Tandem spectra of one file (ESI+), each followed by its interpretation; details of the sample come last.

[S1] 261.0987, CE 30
114.066, 100 <C4H8N3O+ (C8H5NO2 lost)>
Annotation: Ion formula probably C12H13N4O3+. Confidence 0.68.

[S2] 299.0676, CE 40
86.060, 5 <C4H8NO+> | 88.022, 8 <C3H6NS+> | 90.018, 5 | 114.055, 5 <C5H8NO2+ (C5H8NNaO3S lost)> |
114.066, 3 | 120.081, 4 | 125.006, 16 <C6H5OS+ (C4H11N2NaO4 lost)> | 134.027, 3 |
136.037, 51 <C5H7NNaO2+ (C5H9NO3S lost)> | 145.101, 5 | 160.054, 10 | 170.064, 3 |
186.020, 100 <C5H9NNaO3S+ (C5H7NO2 lost)> | 199.039, 4 <C4H11N2O5S+ (C6H5Na lost)> | 200.919, 3 | 225.007, 3 |
227.994, 4 | 243.018, 5
Annotation: Likely formula C10H16N2O5S ([M+Na]+, ion C10H16N2NaO5S+). Likely class: Carboxylic acids and derivatives. This ion alone may not settle the call. Confidence 0.77.

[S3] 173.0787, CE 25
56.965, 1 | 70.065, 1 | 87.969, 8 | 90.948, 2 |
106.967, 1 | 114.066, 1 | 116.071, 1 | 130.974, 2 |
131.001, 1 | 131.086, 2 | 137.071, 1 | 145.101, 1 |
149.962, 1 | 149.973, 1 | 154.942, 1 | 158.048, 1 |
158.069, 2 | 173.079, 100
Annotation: Fragments with one fitting formula: 116.071 C5H10NO2+, 114.066 C4H8N3O+, 70.065 C4H8N+.

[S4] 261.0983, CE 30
114.066, 100 <C4H8N3O+ (C8H5NO2 lost)>
Annotation: Ion formula probably C12H13N4O3+. Confidence 0.68.

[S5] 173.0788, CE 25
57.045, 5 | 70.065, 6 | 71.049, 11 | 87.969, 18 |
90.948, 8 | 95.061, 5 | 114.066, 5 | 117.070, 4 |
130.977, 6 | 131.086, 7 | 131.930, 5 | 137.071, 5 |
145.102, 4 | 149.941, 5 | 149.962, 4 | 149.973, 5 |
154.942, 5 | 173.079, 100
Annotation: Fragments with one fitting formula: 114.066 C4H8N3O+, 95.061 C5H7N2+, 70.065 C4H8N+, 57.045 C2H5N2+.

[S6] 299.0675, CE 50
56.965, 16 | 62.006, 12 <CH4NS+> | 81.034, 30 <C5H5O+> | 84.081, 12 <C5H10N+> |
86.060, 24 <C4H8NO+> | 88.022, 41 <C3H6NS+> | 90.018, 30 | 90.037, 20 <C3H8NS+> |
110.060, 19 <C6H8NO+ (C4H8NNaO4S lost)> | 114.055, 12 <C5H8NO2+ (C5H8NNaO3S lost)> | 125.006, 100 <C6H5OS+ (C4H11N2NaO4 lost)> | 136.037, 32 <C5H7NNaO2+ (C5H9NO3S lost)> |
145.101, 16 | 160.054, 28 | 170.012, 11 <C3H8NO5S+ (C7H8NNa lost)> | 186.020, 31 <C5H9NNaO3S+ (C5H7NO2 lost)> |
200.919, 12 | 227.994, 34 <C6H7NNaO5S+ (C4H9N lost)>
Annotation: Likely formula C10H16N2O5S ([M+Na]+, ion C10H16N2NaO5S+). Likely class: Carboxylic acids and derivatives. This ion alone may not settle the call. Confidence 0.77.

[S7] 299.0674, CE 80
53.039, 12 <C4H5+> | 55.018, 15 <C3H3O+> | 56.965, 67 | 62.006, 23 <CH4NS+> |
68.049, 12 <C4H6N+> | 70.065, 7 <C4H8N+> | 72.937, 7 | 81.034, 100 <C5H5O+> |
84.081, 7 <C5H10N+> | 86.060, 9 <C4H8NO+> | 88.022, 35 <C3H6NS+> | 90.018, 22 |
90.948, 13 | 91.054, 13 <C7H7+> | 95.049, 10 <C6H7O+> | 116.966, 25 |
125.006, 16 <C6H5OS+ (C4H11N2NaO4 lost)> | 190.934, 13
Annotation: Likely formula C10H16N2O5S ([M+Na]+, ion C10H16N2NaO5S+). Likely class: Carboxylic acids and derivatives. This ion alone may not settle the call. Confidence 0.77.

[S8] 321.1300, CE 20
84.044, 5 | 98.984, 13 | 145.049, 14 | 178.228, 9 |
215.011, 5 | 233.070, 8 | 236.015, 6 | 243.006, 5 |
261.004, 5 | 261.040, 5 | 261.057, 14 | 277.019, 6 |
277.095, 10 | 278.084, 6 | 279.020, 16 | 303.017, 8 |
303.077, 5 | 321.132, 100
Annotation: Fragments with one fitting formula: 84.044 C4H6NO+.

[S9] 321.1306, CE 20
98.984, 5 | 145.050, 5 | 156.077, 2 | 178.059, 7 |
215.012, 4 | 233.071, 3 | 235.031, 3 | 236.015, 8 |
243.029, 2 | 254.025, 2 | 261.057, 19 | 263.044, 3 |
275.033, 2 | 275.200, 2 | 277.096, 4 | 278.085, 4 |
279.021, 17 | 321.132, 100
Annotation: Fragments with one fitting formula: 156.077 C6H10N3O2+, 145.050 C6H9O4+.

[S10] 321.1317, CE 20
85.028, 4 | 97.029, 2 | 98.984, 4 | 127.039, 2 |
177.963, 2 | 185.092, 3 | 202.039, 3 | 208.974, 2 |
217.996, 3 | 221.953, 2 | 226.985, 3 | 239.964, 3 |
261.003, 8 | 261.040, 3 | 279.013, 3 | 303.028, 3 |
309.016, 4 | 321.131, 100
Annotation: Fragments with one fitting formula: 127.039 C6H7O3+, 97.029 C5H5O2+, 85.028 C4H5O2+.

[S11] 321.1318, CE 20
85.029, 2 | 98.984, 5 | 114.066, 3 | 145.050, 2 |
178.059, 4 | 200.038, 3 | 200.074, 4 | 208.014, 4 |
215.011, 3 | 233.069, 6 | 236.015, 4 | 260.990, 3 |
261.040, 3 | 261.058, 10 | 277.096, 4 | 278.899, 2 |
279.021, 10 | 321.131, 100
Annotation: Fragments with one fitting formula: 145.050 C6H9O4+, 114.066 C4H8N3O+, 85.029 C4H5O2+.

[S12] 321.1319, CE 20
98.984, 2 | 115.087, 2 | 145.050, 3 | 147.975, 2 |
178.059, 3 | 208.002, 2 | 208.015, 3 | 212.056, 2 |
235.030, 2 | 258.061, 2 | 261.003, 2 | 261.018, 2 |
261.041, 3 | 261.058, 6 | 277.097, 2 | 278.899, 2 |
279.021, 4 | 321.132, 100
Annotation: Fragments with one fitting formula: 145.050 C6H9O4+, 115.087 C5H11N2O+.

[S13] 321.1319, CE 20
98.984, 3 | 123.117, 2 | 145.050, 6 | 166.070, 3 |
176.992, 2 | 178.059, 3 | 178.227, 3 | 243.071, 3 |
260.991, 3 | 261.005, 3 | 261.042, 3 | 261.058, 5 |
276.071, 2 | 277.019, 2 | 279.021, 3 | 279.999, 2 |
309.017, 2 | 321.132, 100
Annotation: Fragments with one fitting formula: 145.050 C6H9O4+, 123.117 C9H15+.

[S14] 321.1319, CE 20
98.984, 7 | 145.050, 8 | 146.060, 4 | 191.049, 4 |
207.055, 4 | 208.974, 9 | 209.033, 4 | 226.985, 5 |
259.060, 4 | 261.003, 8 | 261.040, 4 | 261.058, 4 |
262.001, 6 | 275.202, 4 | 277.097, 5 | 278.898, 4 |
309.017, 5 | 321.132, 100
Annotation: Fragments with one fitting formula: 145.050 C6H9O4+.

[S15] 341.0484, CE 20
91.057, 2 | 110.071, 3 | 114.066, 2 | 156.077, 6 |
165.016, 18 <C6H6NaO4+ (C6H8O6 lost)> | 178.227, 2 | 183.051, 4 <C5H11O7+ (C7H3NaO3 lost)> | 220.027, 2 |
221.065, 2 | 241.031, 2 | 243.028, 3 | 252.072, 1 |
281.015, 2 | 295.043, 3 <C11H12NaO8+ (CH2O2 lost)> | 313.014, 1 | 323.038, 10 <C12H12NaO9+ (H2O lost)> |
324.986, 2 | 341.048, 100 <C12H14NaO10+ precursor>
Annotation: Likely formula C12H14O10 ([M+Na]+, ion C12H14NaO10+). Confidence 0.74.

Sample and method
Organism listed for the study: Homo sapiens
Data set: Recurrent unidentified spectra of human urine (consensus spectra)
